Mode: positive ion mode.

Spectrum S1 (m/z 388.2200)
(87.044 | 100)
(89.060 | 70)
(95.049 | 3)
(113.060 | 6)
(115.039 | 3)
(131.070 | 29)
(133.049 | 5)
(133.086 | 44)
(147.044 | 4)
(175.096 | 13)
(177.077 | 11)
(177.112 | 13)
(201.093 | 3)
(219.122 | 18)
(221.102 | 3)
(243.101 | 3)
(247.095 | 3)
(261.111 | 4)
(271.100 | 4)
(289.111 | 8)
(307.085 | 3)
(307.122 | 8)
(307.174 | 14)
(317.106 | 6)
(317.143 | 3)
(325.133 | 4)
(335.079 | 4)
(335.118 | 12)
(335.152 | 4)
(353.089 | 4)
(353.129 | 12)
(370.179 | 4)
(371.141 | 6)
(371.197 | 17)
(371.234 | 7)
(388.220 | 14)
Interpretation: Formula candidates: C19H31N3NaO4+ 0.21. By mass alone: 133.049 C5H9O4+, 131.070 C6H11O3+, 113.060 C6H9O2+, 89.060 C4H9O2+, 87.044 C4H7O2+. Possible markers: 89.060 (polyethylene glycol unit). It comes off at 188 s.

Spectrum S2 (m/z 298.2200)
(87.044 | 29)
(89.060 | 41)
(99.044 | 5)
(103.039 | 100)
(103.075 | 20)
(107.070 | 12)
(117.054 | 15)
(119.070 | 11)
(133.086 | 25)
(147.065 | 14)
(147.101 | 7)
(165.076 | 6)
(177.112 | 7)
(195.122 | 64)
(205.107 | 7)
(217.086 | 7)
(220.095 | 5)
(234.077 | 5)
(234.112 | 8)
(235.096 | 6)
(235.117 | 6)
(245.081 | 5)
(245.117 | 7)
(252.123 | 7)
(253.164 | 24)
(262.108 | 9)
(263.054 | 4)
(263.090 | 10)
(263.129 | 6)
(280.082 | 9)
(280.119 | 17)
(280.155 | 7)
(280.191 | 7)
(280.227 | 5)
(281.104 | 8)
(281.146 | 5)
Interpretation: By mass alone: 89.060 C4H9O2+, 87.044 C4H7O2+. Possible markers: 89.060 (polyethylene glycol unit). It comes off at 190 s.

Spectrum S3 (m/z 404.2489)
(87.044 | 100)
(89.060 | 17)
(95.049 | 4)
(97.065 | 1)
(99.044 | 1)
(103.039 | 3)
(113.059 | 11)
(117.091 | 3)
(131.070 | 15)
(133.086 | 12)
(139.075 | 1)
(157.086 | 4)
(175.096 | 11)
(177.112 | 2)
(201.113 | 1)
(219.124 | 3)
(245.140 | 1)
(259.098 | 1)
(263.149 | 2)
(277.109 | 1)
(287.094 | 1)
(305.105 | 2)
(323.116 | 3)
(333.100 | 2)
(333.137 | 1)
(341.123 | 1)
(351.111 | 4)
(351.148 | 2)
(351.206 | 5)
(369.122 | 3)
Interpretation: Tentative composition C16H38NO10+. This ion alone may not settle the call. It comes off at 192 s.

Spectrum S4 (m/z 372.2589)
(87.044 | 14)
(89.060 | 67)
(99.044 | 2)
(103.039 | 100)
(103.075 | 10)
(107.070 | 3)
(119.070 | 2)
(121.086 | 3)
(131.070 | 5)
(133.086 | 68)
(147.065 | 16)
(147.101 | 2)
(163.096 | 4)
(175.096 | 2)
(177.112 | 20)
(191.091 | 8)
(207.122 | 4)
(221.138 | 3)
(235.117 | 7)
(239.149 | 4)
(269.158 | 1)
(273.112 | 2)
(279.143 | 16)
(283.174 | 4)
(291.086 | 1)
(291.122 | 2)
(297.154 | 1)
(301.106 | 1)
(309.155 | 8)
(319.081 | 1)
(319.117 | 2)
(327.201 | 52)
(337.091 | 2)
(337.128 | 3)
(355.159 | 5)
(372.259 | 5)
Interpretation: Likely formula C16H34O8 ([M+NH4]+, ion C16H38NO8+). It comes off at 194 s.
Possible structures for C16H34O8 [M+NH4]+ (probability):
- 13% CCOCCOCCOCCOCCOCCOCCOCCO
- 87% something else

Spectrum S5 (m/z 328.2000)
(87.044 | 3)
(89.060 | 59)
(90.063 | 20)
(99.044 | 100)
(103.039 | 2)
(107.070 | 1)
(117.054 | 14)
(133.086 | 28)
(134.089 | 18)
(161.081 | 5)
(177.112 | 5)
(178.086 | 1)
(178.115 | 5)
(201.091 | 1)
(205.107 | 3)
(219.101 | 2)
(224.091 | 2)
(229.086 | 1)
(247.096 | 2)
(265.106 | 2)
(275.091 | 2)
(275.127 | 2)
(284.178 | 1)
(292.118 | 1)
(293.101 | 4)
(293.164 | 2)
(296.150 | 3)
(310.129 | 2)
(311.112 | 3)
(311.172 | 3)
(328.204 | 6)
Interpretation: By mass alone: 117.054 C5H9O3+, 99.044 C5H7O2+, 89.060 C4H9O2+. Possible markers: 89.060 (polyethylene glycol unit). It comes off at 195 s.

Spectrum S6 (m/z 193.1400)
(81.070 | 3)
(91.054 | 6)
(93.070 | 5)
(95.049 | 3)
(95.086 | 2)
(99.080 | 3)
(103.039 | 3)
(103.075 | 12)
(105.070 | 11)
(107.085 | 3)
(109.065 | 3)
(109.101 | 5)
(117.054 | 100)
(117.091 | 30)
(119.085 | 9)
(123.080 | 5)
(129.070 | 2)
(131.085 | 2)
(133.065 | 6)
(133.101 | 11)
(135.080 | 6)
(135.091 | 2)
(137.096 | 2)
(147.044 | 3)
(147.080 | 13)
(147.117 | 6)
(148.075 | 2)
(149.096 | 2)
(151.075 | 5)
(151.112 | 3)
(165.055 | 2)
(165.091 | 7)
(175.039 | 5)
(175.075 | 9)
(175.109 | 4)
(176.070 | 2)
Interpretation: By mass alone: 117.091 C6H13O2+. It comes off at 195 s.

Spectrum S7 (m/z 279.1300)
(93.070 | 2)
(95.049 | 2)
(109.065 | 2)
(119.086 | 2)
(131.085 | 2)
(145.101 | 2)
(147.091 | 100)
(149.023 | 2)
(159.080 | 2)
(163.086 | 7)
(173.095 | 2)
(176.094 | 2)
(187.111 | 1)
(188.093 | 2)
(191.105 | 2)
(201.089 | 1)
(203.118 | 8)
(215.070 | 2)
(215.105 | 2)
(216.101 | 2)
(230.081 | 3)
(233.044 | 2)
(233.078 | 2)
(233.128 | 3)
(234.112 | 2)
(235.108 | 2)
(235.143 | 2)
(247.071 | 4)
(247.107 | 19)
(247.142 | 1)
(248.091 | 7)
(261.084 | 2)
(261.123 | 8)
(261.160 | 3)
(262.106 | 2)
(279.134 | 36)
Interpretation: Formula candidates: C9H19N4O6+ 0.11. It comes off at 196 s.

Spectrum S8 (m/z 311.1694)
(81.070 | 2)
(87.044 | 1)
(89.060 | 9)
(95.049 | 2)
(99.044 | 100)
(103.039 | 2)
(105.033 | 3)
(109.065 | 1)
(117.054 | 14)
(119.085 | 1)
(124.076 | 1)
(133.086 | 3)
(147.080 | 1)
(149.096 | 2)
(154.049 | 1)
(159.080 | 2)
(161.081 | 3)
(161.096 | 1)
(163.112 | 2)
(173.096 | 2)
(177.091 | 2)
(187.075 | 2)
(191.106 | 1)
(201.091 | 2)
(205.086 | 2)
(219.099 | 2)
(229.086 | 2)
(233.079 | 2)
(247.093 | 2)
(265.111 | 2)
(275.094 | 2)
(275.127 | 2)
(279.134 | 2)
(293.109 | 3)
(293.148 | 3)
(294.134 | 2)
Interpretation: Likely formula C13H26O8 ([M+H]+, ion C13H27O8+). It comes off at 198 s.
Possible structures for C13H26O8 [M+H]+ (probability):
- 18% O=C(O)CCOCCOCCOCCOCCOCCO
- 8% O=C(CCOCCOCCOCCOCCO)OCCO (in silico)
- 3% O=C(CCOCCOCCOCCO)OCCOCCO (in silico)
- 71% something else

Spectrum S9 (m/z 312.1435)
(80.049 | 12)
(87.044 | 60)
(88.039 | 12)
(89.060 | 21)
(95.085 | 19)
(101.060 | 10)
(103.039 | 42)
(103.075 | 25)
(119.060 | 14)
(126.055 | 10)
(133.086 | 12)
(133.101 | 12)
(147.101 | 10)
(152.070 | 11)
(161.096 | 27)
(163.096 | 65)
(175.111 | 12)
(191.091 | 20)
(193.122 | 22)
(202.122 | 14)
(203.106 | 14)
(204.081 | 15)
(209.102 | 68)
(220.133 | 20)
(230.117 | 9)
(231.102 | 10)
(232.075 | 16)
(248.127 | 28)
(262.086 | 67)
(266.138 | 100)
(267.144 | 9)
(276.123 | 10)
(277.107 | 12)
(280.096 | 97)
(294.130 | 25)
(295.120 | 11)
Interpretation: Neutral losses: H2O + NH3 to 277.107, CH2O2 to 266.138, CH2O2 + H2O to 248.127. By mass alone: 163.096 C7H15O4+, 119.060 C7H7N2+, 103.075 C5H11O2+, 103.039 C4H7O3+, 95.085 C7H11+, 89.060 C4H9O2+, 87.044 C4H7O2+, 80.049 C5H6N+. Possible markers: 89.060 (polyethylene glycol unit). It comes off at 200 s.

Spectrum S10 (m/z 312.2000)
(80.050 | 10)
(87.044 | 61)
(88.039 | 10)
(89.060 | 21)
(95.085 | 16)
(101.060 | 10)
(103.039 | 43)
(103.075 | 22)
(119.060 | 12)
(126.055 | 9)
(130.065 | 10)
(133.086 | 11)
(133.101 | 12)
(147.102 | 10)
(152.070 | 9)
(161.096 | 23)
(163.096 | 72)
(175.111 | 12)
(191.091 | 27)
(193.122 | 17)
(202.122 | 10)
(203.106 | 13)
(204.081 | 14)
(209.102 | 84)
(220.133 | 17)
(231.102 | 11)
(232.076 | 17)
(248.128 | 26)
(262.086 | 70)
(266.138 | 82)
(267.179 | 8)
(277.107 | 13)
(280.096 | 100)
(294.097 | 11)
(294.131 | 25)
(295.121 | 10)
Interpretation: By mass alone: 163.096 C7H15O4+, 147.102 C7H15O3+, 103.075 C5H11O2+, 103.039 C4H7O3+, 101.060 C5H9O2+, 95.085 C7H11+, 89.060 C4H9O2+, 87.044 C4H7O2+. Possible markers: 89.060 (polyethylene glycol unit). It comes off at 201 s.

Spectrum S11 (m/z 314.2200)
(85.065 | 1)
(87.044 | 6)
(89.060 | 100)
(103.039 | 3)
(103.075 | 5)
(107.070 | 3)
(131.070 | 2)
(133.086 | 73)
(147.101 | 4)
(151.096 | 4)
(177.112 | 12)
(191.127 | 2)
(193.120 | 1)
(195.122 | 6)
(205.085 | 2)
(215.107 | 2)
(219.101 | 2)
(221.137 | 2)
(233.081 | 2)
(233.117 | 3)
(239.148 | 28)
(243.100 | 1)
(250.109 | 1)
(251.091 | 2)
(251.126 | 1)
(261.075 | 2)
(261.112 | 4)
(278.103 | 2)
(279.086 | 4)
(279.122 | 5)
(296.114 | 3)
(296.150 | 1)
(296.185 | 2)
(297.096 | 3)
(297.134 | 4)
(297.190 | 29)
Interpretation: By mass alone: 89.060 C4H9O2+, 87.044 C4H7O2+. Possible markers: 89.060 (polyethylene glycol unit). It comes off at 201 s.

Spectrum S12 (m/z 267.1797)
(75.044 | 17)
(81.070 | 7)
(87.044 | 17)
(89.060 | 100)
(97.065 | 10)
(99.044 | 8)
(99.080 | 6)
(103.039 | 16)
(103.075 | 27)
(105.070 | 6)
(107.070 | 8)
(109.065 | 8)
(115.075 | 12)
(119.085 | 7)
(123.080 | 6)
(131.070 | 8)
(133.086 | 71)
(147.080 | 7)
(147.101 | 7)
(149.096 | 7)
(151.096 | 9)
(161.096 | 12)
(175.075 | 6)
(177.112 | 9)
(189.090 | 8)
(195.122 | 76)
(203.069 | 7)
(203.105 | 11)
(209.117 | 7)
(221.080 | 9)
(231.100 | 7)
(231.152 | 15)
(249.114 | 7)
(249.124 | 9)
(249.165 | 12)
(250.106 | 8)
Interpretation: Formula candidates: C12H27O6+ 0.65. The first would be C12H26O6 as [M+H]+. Assuming C12H27O6+: fragments: 195.122 C8H19O5+, 103.075 C5H11O2+, 89.060 C4H9O2+, 75.044 C3H7O2+. It comes off at 202 s.

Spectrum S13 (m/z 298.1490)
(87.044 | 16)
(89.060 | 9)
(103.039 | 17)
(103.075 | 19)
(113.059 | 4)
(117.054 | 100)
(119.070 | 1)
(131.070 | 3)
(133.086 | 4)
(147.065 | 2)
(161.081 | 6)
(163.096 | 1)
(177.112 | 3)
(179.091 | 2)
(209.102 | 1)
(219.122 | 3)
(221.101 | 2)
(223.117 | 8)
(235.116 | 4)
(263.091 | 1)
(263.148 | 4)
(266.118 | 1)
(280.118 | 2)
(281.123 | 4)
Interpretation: Fragments: 117.054 C5H9O3+, 103.075 C5H11O2+, 103.039 C4H7O3+. [M+NH4]+ of C11H20O8; best candidate, uncertain: COC(=O)COCCOCCOCCOCC(=O)O. Likely class: Carboxylic acids and derivatives. It comes off at 203 s.
Possible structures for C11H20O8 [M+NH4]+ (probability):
- 56% COC(=O)COCCOCCOCCOCC(=O)O
- 44% something else

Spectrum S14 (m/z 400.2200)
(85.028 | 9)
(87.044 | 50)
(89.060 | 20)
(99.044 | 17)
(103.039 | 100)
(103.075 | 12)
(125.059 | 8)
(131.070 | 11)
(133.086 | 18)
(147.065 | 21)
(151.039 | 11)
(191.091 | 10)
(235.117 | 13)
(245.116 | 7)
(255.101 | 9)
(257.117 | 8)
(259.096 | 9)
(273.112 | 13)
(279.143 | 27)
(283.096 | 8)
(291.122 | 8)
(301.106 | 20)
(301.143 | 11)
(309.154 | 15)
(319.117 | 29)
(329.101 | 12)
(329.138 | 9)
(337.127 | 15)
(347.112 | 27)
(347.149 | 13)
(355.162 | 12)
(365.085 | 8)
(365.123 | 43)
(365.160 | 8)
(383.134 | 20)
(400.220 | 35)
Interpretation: Neutral losses: C2H7N to 355.162. By mass alone: 147.065 C6H11O4+, 131.070 C6H11O3+, 103.075 C5H11O2+, 103.039 C4H7O3+, 99.044 C5H7O2+, 89.060 C4H9O2+, 87.044 C4H7O2+, 85.028 C4H5O2+. Possible markers: 89.060 (polyethylene glycol unit). It comes off at 204 s.

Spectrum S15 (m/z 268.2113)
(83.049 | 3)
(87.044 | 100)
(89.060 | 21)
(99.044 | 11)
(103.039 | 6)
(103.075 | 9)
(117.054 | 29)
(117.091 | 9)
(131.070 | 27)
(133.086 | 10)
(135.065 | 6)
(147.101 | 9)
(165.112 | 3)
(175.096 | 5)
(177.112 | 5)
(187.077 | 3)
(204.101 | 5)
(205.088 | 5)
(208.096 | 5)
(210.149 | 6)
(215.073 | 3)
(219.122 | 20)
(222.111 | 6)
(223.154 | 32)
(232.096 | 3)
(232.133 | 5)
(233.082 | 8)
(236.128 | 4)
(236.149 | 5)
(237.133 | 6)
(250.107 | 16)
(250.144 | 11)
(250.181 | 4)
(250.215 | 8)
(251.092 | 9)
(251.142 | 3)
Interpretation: Assigned ions: 223.154 C10H23O5+, 117.054 C5H9O3+, 87.044 C4H7O2+. Likely formula C12H26O5 ([M+NH4]+, ion C12H30NO5+). It comes off at 205 s.
